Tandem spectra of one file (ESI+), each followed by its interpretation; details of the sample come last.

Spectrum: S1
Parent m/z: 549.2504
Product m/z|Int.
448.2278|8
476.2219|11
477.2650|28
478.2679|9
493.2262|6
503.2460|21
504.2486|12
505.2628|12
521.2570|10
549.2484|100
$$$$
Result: Tentatively C=Cc1c(C)c2cc3nc4c5c6nc(cc7[nH]c(cc1[nH]2)c(C)c7CC)C(C)=C6C(=O)OC5(O)C(=O)CCC4C3C or a related isomer (C33H32N4O4, [M+H]+). tR 17.1 min.

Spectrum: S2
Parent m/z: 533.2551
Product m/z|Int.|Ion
262.2538|4|
471.2560|4|
487.2495|5|C32H31N4O+ loss of CH2O2
500.2218|13|C32H28N4O2+•
501.2267|6|
505.2594|7|C32H33N4O2+ loss of CO
515.2447|63|C33H31N4O2+ loss of H2O
516.2473|21|
518.2321|3|
533.2537|100|C33H33N4O3+ precursor
$$$$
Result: Likely formula C33H32N4O3 ([M+H]+, ion C33H33N4O3+). Class: Tetrapyrroles and derivatives. (p = 0.78). tR 16.9 min.

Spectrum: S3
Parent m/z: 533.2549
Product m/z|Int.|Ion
471.2547|4|C32H31N4+ loss of CH2O3
486.2023|3|
487.2502|5|C32H31N4O+ loss of CH2O2
500.2211|13|C32H28N4O2+•
501.2253|6|
505.2613|8|C32H33N4O2+ loss of CO
515.2447|64|C33H31N4O2+ loss of H2O
516.2484|21|
517.2513|3|
533.2537|100|C33H33N4O3+ precursor
$$$$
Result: Likely formula C33H32N4O3 ([M+H]+, ion C33H33N4O3+). Class: Tetrapyrroles and derivatives. (p = 0.77). tR 17.1 min.

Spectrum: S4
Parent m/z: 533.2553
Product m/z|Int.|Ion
471.2543|4|C32H31N4+ loss of CH2O3
486.2053|4|
487.2503|5|C32H31N4O+ loss of CH2O2
500.2211|11|C32H28N4O2+•
501.2261|7|
505.2590|8|C32H33N4O2+ loss of CO
515.2440|66|C33H31N4O2+ loss of H2O
516.2481|20|
517.2494|3|
533.2535|100|C33H33N4O3+ precursor
$$$$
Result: Likely formula C33H32N4O3 ([M+H]+, ion C33H33N4O3+). Class: Tetrapyrroles and derivatives. (p = 0.78). tR 17.1 min.

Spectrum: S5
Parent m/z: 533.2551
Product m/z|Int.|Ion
471.2552|4|C32H31N4+ loss of CH2O3
486.2048|4|
487.2491|5|C32H31N4O+ loss of CH2O2
500.2212|13|C32H28N4O2+•
501.2242|6|
505.2594|8|C32H33N4O2+ loss of CO
515.2441|72|C33H31N4O2+ loss of H2O
516.2487|24|
517.2510|3|
533.2537|100|C33H33N4O3+ precursor
$$$$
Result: Likely formula C33H32N4O3 ([M+H]+, ion C33H33N4O3+). Class: Tetrapyrroles and derivatives. (p = 0.77). tR 16.9 min.

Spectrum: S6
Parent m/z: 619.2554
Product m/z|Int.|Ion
483.2166|8|
487.2091|4|C28H29N3O5+•
501.2271|7|
515.2430|6|
527.2071|4|C33H27N4O3+ loss of C3H8O3
528.2156|5|C35H30NO4+ loss of CH5N3O2
531.2008|11|C32H27N4O4+ loss of C4H8O2
559.2325|6|C34H31N4O4+ loss of C2H4O2
587.2299|9|C35H31N4O5+ loss of CH4O
619.2518|100|C36H35N4O6+ precursor
$$$$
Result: Best ion formula, uncertain: C36H35N4O6+. Class: Tetrapyrroles and derivatives. (p = 0.63). tR 17.0 min.
Possible structures for C36H34N4O6 [M+H]+ (probability): C=CC1=C(C)C2=NC1=CC1=NC(=CC3=NC4=C(C5=NC(=C2)C(C)=C5CCC(=O)OC)C(O)(C(=O)OC)C(=O)C4=C3C)C(CC)=C1C (in silico), p=0.10; other, p=0.90

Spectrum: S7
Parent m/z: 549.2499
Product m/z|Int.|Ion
476.2215|8|C32H30NO3+ loss of CH3N3O
477.2653|21|C31H33N4O+ loss of C2O3
478.2679|8|
493.2239|4|C30H29N4O3+ loss of C3H4O
503.2443|15|C32H31N4O2+ loss of CH2O2
504.2481|9|
505.2611|9|C32H33N4O2+ loss of CO2
521.2551|6|C32H33N4O3+ loss of CO
549.2488|100|C33H33N4O4+ precursor
$$$$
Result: Tentatively C=Cc1c(C)c2cc3nc4c5c6nc(cc7[nH]c(cc1[nH]2)c(C)c7CC)C(C)=C6C(=O)OC5(O)C(=O)CCC4C3C or a related isomer (C33H32N4O4, [M+H]+). Class: Tetrapyrroles and derivatives. (p = 0.50). tR 17.2 min.
Possible structures for C33H32N4O4 [M+H]+ (probability): C=Cc1c(C)c2cc3nc4c5c6nc(cc7[nH]c(cc1[nH]2)c(C)c7CC)C(C)=C6C(=O)OC5(O)C(=O)CCC4C3C, p=0.35; C=CC1=C(C)c2cc3[nH]c(c4c5[nH]c(cc6nc(cc1n2)C(C)=C6CC)c(C)c5C(=O)OC4=O)C(CCC=O)C3C (in silico), p=0.04; other, p=0.61

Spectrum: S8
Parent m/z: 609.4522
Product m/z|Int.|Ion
81.0698|16|C6H9+
95.0852|20|C7H11+
105.0707|18|C8H9+
119.0858|17|C9H11+
121.1011|21|C9H13+
133.1006|19|C10H13+
145.1007|16|C11H13+
259.2058|16|C18H27O+
333.2422|32|C21H33O3+
609.4489|100|C39H61O5+ precursor
$$$$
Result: Best ion formula, uncertain: C39H61O5+. tR 17.1 min.

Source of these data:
Species: Orbicella faveolata
MS platform: impact II
Study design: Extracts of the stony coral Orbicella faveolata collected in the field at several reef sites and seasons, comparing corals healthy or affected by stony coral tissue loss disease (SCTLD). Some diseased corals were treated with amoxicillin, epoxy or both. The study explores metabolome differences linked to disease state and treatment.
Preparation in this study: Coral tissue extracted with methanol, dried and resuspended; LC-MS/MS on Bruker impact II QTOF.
Time: Winter
Health: healthy (SCTLD absent)
Setting: Sand
Treatment: placebo
Material: coral tissue extract
Study: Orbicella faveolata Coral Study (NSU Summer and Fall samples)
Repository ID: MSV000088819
